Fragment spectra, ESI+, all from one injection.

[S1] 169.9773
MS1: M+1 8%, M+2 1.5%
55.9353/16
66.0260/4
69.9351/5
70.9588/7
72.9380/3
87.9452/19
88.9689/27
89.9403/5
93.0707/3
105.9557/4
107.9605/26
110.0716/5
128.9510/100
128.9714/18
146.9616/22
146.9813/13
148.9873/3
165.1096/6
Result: Reads as inorganic or metal-containing ion. Confidence 0.80. Eluted at 0.7 min. Collision energy 30.

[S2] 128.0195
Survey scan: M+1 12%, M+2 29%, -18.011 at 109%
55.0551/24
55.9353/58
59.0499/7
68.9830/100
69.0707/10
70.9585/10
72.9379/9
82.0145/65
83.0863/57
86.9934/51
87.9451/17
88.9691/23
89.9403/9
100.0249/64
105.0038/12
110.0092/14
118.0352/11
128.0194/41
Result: Reads as magnesium adduct ion (MgC3H6NO3+). A better scan would help confirm this. Confidence 0.81. Eluted at 0.7 min. Collision energy 30.

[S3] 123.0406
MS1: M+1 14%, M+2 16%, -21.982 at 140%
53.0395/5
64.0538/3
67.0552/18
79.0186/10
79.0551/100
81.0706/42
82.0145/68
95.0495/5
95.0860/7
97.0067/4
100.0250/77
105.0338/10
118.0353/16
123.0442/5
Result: Reads as magnesium adduct ion (MgC4H7N2O+). A better scan would help confirm this. Confidence 0.90. Eluted at 0.7 min. Collision energy 30.

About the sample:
Species: Homo sapiens
Acquired on: Thermo Q Exactive Orbitrap
Time: 24 h
Material: cultured cells
Strain: T24 bladder cancer cell line
Method: positive mode, reversed phase
Sample: chromatography: Reversed phase; Acquity UPLC HSS T3 (150 x 2.1mm,1.8um); sample source: T24 cells
Project: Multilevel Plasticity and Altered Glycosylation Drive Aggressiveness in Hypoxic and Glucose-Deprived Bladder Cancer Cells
